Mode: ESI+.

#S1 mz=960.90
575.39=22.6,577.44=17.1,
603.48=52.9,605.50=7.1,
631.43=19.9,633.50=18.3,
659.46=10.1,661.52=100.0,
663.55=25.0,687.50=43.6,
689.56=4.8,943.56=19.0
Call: Ion formula probably C61H118NO6+. This scan alone may not settle the call. Observed at 30.1 min.

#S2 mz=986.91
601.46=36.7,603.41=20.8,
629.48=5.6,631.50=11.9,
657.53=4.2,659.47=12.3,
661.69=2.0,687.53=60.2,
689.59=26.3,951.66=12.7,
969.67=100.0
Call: Ion formula probably C63H120NO6+. Observed at 29.9 min.

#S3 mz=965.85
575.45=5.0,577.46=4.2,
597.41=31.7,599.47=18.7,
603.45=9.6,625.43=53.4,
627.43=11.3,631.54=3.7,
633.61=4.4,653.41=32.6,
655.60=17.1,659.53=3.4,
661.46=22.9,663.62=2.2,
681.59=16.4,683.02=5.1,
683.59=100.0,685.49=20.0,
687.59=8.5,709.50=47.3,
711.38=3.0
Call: Ion formula probably C63H113O6+. Observed at 30.0 min.

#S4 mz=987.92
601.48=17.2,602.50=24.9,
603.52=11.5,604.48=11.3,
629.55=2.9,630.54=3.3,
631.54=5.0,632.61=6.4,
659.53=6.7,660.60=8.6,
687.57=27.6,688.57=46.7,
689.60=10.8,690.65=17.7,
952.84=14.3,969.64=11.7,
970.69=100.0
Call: Ion formula probably C63H120NO6+. What was isolated is the M+1 isotope of that ion. Observed at 29.9 min.

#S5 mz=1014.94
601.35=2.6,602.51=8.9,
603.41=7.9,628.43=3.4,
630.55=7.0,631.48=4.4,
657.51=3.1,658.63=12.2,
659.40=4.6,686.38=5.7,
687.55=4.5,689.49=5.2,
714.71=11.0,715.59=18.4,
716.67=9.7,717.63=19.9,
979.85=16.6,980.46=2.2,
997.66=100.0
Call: Ion formula probably C65H124NO6+. Observed at 29.6 min.

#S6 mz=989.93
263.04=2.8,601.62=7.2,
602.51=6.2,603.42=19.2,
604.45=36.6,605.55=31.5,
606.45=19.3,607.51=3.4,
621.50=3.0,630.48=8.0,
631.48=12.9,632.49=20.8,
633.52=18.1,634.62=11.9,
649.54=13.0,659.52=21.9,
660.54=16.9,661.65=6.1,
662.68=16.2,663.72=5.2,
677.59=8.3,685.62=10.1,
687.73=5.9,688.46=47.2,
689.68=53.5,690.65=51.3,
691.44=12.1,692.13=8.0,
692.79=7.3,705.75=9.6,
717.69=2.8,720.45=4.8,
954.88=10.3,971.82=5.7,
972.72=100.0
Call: Ion formula probably C62H121N2O6+. Another ion of the same compound would help confirm this. Observed at 29.7 min.

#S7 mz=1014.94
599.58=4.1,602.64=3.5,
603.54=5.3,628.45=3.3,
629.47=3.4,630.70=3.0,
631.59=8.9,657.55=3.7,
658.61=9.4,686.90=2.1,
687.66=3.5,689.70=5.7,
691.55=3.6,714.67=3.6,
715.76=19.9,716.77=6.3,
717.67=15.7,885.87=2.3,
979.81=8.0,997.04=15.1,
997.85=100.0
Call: Ion formula probably C65H124NO6+. Observed at 29.9 min.

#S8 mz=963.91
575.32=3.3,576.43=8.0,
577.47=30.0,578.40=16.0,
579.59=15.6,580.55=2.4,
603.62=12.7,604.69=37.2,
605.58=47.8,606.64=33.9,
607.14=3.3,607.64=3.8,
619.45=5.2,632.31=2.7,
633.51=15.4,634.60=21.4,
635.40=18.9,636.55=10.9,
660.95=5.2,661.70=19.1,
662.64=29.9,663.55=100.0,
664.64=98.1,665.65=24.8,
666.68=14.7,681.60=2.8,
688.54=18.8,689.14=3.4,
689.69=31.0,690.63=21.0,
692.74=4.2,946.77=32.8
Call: Ion formula probably C61H120NO6+. What was isolated is the M+1 isotope of that ion. Observed at 30.2 min.

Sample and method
Organism: Mus musculus
Mass spectrometer: LTQ-FT Thermo Scientific
Preparation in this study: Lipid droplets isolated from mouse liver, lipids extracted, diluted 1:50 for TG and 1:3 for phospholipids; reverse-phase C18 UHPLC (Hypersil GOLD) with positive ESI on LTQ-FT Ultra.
Sample: treatment: fed normal chow diet; material: hepatocyte lipid droplets; genotype: wild type; method: phospholipid positive mode LC-MS, FT-ICR
Title: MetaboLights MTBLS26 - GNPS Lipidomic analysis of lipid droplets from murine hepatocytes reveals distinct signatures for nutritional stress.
Tags: murine
Repository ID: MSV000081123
